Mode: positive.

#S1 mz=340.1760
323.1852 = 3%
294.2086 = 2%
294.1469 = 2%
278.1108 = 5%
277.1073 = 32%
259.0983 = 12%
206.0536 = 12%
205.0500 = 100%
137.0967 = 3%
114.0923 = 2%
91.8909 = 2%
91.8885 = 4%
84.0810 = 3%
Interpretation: Likely formula C17H22O6 ([M+NH4]+, ion C17H26NO6+). Some main peaks are unassigned, so the spectrum may be mixed. Retention time: 3.1 min.

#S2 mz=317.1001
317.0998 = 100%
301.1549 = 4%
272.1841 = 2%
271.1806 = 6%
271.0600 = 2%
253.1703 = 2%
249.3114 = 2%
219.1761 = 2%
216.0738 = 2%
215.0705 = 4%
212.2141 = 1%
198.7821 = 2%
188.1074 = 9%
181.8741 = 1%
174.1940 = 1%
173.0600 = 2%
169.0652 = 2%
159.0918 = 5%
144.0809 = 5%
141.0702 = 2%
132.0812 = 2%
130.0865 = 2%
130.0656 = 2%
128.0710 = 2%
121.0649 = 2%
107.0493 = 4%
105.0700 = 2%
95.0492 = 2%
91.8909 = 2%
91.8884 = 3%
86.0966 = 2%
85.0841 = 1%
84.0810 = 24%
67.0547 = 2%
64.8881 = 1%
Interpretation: Small ions: 159.0918 C10H11N2+, 144.0809 C10H10N+, 141.0702 C11H9+, 132.0812 C9H10N+, 130.0865 C6H12NO2+, 130.0656 C9H8N+, 128.0710 C6H10NO2+, 121.0649 C8H9O+, 107.0493 C7H7O+, 105.0700 C8H9+, 95.0492 C6H7O+, 86.0966 C5H12N+, 84.0810 C5H10N+, 67.0547 C5H7+. Possible markers: 159.0918 (tryptophan immonium), 84.0810 (lysine or pipecolate immonium). Retention time: 3.1 min.

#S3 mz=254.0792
254.0790 = 100% (precursor)
223.8302 = 6%
223.1699 = 6%
216.9705 = 6%
208.1338 = 13%
186.0023 = 6%
184.1380 = 6%
169.1989 = 5%
163.1137 = 8%
145.1013 = 6% (C11H13+ (C2NNaO3 lost))
137.0966 = 9%
133.0861 = 6%
123.0806 = 9% (C8H11O+ (C5H2NNaO2 lost))
122.0272 = 10%
121.1016 = 6%
119.0858 = 7% (C9H11+ (C4H2NNaO3 lost))
109.1015 = 17%
107.0858 = 14% (C8H11+ (C5H2NNaO3 lost))
105.0702 = 9% (C8H9+ (C5H4NNaO3 lost))
99.0443 = 7% (C5H7O2+ (C8H6NNaO lost))
97.0649 = 8% (C6H9O+ (C7H4NNaO2 lost))
95.0856 = 22% (C7H11+ (C6H2NNaO3 lost))
93.0700 = 6% (C7H9+ (C6H4NNaO3 lost))
91.8906 = 5%
91.8883 = 7%
89.0599 = 15%
88.0770 = 5%
87.0442 = 33% (C4H7O2+ (C9H6NNaO lost))
85.0286 = 63% (C4H5O2+ (C9H8NNaO lost))
84.0811 = 6% (C5H10N+ (C8H3NaO3 lost))
83.0857 = 11%
81.0702 = 20% (C6H9+ (C7H4NNaO3 lost))
76.0219 = 8%
69.0703 = 15% (C5H9+ (C8H4NNaO3 lost))
67.0546 = 11% (C5H7+ (C8H6NNaO3 lost))
60.0813 = 13%
Interpretation: Likely formula C13H13NO3 ([M+Na]+, ion C13H13NNaO3+). Another ion of the same compound would help confirm this. Retention time: 3.1 min.

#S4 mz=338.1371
338.1368 = 100% (precursor)
321.1678 = 5%
321.1339 = 6% (C18H20NNaO3+•)
318.8498 = 4%
307.0375 = 4%
293.1650 = 14%
164.0706 = 4% (C9H10NO2+ (C9H11NaO2 lost))
147.1914 = 4%
133.1015 = 4% (C10H13+)
130.0657 = 15% (C9H8N+)
124.0760 = 4% (C7H10NO+)
95.0855 = 4% (C7H11+)
84.0810 = 7% (C5H10N+)
79.0191 = 4%
50.9673 = 3%
Interpretation: Best ion formula, uncertain: C18H21NNaO4+. Retention time: 3.2 min.

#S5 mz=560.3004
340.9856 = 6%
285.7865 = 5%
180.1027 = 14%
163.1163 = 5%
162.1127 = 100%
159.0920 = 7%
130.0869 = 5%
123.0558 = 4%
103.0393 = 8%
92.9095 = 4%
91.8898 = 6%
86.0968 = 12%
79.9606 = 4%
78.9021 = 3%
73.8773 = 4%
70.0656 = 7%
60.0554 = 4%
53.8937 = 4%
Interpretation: Small ions: 162.1127 C7H16NO3+, 159.0920 C10H11N2+, 130.0869 C6H12NO2+, 103.0393 C4H7O3+, 86.0968 C5H12N+, 70.0656 C4H8N+. Formula candidates: C26H46N3O8S+, score 0.24. Retention time: 3.3 min.

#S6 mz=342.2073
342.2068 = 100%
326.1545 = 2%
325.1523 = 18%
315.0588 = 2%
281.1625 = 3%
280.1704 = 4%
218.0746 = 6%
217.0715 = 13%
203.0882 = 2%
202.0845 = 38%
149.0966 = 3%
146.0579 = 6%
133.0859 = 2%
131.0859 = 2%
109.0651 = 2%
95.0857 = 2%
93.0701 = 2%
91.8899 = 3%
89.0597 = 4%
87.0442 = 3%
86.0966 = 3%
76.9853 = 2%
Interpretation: Small ions: 149.0966 C10H13O+, 131.0859 C10H11+, 109.0651 C7H9O+, 95.0857 C7H11+, 93.0701 C7H9+, 89.0597 C4H9O2+, 87.0442 C4H7O2+, 86.0966 C5H12N+. Retention time: 3.3 min.

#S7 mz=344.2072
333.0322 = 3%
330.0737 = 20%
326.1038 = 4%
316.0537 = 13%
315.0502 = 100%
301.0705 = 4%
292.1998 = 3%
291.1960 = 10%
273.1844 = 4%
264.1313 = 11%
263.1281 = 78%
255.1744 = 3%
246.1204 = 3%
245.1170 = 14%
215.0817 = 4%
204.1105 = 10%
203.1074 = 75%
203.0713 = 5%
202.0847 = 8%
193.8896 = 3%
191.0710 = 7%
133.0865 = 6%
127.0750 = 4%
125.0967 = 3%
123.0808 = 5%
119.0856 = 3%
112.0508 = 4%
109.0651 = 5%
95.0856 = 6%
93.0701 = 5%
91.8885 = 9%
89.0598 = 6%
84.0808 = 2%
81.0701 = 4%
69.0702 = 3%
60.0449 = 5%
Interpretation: Composition C17H30NO6+; not identified further. A better scan would help confirm this. Some main peaks are unassigned, so the spectrum may be mixed. Retention time: 3.3 min.

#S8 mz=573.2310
573.2321 = 20% (precursor)
555.2223 = 11% (C28H36NaO10+ (H2O lost))
529.2427 = 16% (C27H38NaO9+ (CO2 lost))
517.9755 = 4%
511.2349 = 8%
495.2027 = 5% (C28H31O8+ (H7NaO3 lost))
477.2111 = 10%
469.2207 = 15% (C25H34NaO7+ (C3H4O4 lost))
460.2020 = 20%
459.1996 = 100% (C23H32NaO8+ (C5H6O3 lost))
452.2125 = 6%
451.2098 = 19% (C25H32NaO6+ (C3H6O5 lost))
407.2216 = 5%
399.1786 = 27% (C21H28NaO6+ (C7H10O5 lost))
381.1680 = 9% (C21H26NaO5+ (C7H12O6 lost))
358.7389 = 4%
355.1895 = 10% (C20H28NaO4+)
352.1592 = 4%
337.1774 = 6% (C20H26NaO3+)
246.7725 = 4%
188.9420 = 4%
181.1056 = 5%
180.1027 = 12%
166.0863 = 5%
158.0986 = 4%
119.1415 = 4%
110.1272 = 4%
91.8903 = 8%
83.0109 = 5% (C2H4NaO2+)
75.0689 = 3%
54.0443 = 3%
51.0218 = 3%
Interpretation: Likely formula C28H38O11 ([M+Na]+, ion C28H38NaO11+). Another ion of the same compound would help confirm this. Retention time: 3.4 min.

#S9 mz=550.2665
409.2023 = 10% (C25H29O5+ (C3H11NO5 lost))
369.2074 = 22% (C23H29O4+ (C5H11NO6 lost))
341.2126 = 10% (C22H29O3+)
243.1020 = 15% (C15H15O3+)
241.1229 = 9% (C16H17O2+)
227.1071 = 9% (C15H15O2+)
225.0917 = 11% (C15H13O2+)
215.1071 = 11% (C14H15O2+)
205.0502 = 10% (C11H9O4+)
199.1126 = 11% (C14H15O+)
195.1174 = 9% (C15H15+)
187.1129 = 9% (C13H15O+)
187.0763 = 14% (C12H11O2+)
185.0968 = 10% (C13H13O+)
183.1181 = 9% (C14H15+)
177.0916 = 11% (C11H13O2+)
175.0761 = 15% (C11H11O2+)
173.0968 = 8% (C12H13O+)
171.1175 = 10% (C13H15+)
162.0635 = 10%
161.0599 = 100% (C10H9O2+)
159.0808 = 14% (C11H11O+)
157.1017 = 8% (C12H13+)
147.0809 = 10% (C10H11O+)
145.1021 = 10% (C11H13+)
135.0811 = 14% (C9H11O+)
133.0652 = 18% (C9H9O+)
121.1018 = 11% (C9H13+)
121.0654 = 10% (C8H9O+)
119.0861 = 12% (C9H11+)
109.0652 = 12% (C7H9O+)
107.0859 = 10% (C8H11+)
105.0703 = 14% (C8H9+)
95.0493 = 47% (C6H7O+)
95.0128 = 33% (C5H3O2+)
81.0339 = 10% (C5H5O+)
Interpretation: Likely formula C28H36O10 ([M+NH4]+, ion C28H40NO10+). Retention time: 3.4 min.
Structure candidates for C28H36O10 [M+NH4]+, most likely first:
  Nomilinic acid, CC(=O)OC(CC(=O)O)C1(C)C(C(C)(C)O)CC(=O)C2(C)C1CCC1(C)C(c3ccoc3)OC(=O)C3OC312 (17%)
  CC(=O)OC1CC2C(C)(C)OC(=O)CC(O)C2(C)C2C(O)CC3(C)C(c4ccoc4)OC(=O)C4OC43C12C (3%)
  not listed (80%)

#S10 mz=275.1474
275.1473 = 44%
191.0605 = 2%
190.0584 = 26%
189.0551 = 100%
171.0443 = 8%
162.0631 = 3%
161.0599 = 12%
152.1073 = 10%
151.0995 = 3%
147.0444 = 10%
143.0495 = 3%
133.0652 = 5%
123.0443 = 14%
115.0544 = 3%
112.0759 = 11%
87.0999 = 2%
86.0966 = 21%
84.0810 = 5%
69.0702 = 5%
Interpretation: [M+H]+ of C16H19NO3; best candidate, uncertain: O=C(C=CC=Cc1ccc(O)c(O)c1)N1CCCCC1. What was isolated is the M+1 isotope of that ion. Retention time: 3.6 min.

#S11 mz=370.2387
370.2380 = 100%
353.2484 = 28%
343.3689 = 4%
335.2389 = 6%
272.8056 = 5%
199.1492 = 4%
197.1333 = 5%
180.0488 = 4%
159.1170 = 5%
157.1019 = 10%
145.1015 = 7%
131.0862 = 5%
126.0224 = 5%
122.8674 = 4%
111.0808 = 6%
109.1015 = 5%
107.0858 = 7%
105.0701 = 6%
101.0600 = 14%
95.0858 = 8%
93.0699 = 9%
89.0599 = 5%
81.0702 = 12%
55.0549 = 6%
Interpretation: Small ions: 159.1170 C12H15+, 157.1019 C12H13+, 145.1015 C11H13+, 131.0862 C10H11+, 111.0808 C7H11O+, 109.1015 C8H13+, 107.0858 C8H11+, 105.0701 C8H9+, 101.0600 C5H9O2+, 95.0858 C7H11+, 93.0699 C7H9+, 89.0599 C4H9O2+, 81.0702 C6H9+, 55.0549 C4H7+. Possible markers: 89.0599 (polyethylene glycol unit). Retention time: 3.7 min.

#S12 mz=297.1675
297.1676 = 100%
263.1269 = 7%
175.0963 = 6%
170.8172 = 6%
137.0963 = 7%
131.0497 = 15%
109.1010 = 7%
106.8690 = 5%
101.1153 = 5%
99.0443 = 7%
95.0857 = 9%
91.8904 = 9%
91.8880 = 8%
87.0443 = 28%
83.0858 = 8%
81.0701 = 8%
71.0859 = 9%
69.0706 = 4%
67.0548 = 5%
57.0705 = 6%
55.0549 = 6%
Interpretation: Small ions: 109.1010 C8H13+, 99.0443 C5H7O2+, 95.0857 C7H11+, 87.0443 C4H7O2+, 83.0858 C6H11+, 81.0701 C6H9+, 71.0859 C5H11+, 69.0706 C5H9+, 67.0548 C5H7+, 57.0705 C4H9+, 55.0549 C4H7+. Formula candidates: C14H26NaO5+, score 0.09. Retention time: 3.8 min.

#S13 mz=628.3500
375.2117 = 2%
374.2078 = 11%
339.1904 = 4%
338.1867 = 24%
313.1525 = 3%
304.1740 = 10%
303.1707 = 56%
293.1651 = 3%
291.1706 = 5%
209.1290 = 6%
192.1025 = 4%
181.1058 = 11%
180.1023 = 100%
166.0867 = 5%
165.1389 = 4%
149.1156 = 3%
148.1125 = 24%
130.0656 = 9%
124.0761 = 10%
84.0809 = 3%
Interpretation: Small ions: 148.1125 C10H14N+, 130.0656 C9H8N+, 124.0761 C7H10NO+. Retention time: 3.9 min.

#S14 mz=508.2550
413.1961 = 12% (C24H29O6+ (C2H9NO3 lost))
369.2068 = 38% (C23H29O4+ (C3H9NO5 lost))
356.2670 = 58%
355.2633 = 27% (C24H35O2+ (C2H3NO7 lost))
351.1955 = 13% (C23H27O3+ (C3H11NO6 lost))
341.2117 = 33% (C22H29O3+ (C4H9NO6 lost))
243.1020 = 16% (C15H15O3+)
225.1277 = 12% (C16H17O+)
215.1072 = 18% (C14H15O2+)
201.1280 = 20% (C14H17O+)
199.1124 = 20% (C14H15O+)
187.0759 = 16% (C12H11O2+)
185.1331 = 12% (C14H17+)
185.0969 = 21% (C13H13O+)
175.0760 = 18% (C11H11O2+)
173.1329 = 13% (C13H17+)
163.1120 = 13% (C11H15O+)
161.1328 = 25% (C12H17+)
161.0599 = 100% (C10H9O2+)
159.1173 = 18% (C12H15+)
159.0808 = 14% (C11H11O+)
157.1016 = 15% (C12H13+)
149.1327 = 12% (C11H17+)
147.0808 = 15% (C10H11O+)
145.1016 = 14% (C11H13+)
135.1175 = 15% (C10H15+)
133.0652 = 19% (C9H9O+)
121.1016 = 16% (C9H13+)
119.0860 = 14% (C9H11+)
109.1016 = 16% (C8H13+)
107.0858 = 18% (C8H11+)
105.0702 = 12% (C8H9+)
95.0493 = 45% (C6H7O+)
95.0129 = 53% (C5H3O2+)
93.0701 = 13% (C7H9+)
81.0701 = 13% (C6H9+)
Interpretation: Best ion formula, uncertain: C26H38NO9+. Retention time: 3.9 min.

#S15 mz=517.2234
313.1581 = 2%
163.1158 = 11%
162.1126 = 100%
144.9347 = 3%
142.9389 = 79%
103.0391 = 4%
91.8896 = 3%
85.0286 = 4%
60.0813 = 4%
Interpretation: Best ion formula, uncertain: C26H38NaO7S+. Another ion of the same compound would help confirm this. Some main peaks are unassigned, so the spectrum may be mixed. Retention time: 3.9 min.

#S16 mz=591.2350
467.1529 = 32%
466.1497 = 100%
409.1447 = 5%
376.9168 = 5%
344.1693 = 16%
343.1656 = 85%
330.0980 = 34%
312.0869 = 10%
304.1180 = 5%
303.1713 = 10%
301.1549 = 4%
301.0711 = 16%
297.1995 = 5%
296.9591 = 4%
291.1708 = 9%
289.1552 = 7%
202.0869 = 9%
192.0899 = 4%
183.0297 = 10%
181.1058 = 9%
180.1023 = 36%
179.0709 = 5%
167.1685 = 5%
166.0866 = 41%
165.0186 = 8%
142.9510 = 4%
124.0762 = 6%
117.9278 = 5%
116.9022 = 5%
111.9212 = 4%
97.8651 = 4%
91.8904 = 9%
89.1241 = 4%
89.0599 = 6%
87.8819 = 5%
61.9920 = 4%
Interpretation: Small ions: 124.0762 C7H10NO+, 89.0599 C4H9O2+. Retention time: 4.0 min.

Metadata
Organism or sample type: Homo sapiens
Mass spectrometer: Q Exactive
Preparation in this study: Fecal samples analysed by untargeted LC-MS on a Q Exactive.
Material: feces
Clinical group: inflammatory bowel disease
Data set: IBD Stool Samples Metabolomics
Tags: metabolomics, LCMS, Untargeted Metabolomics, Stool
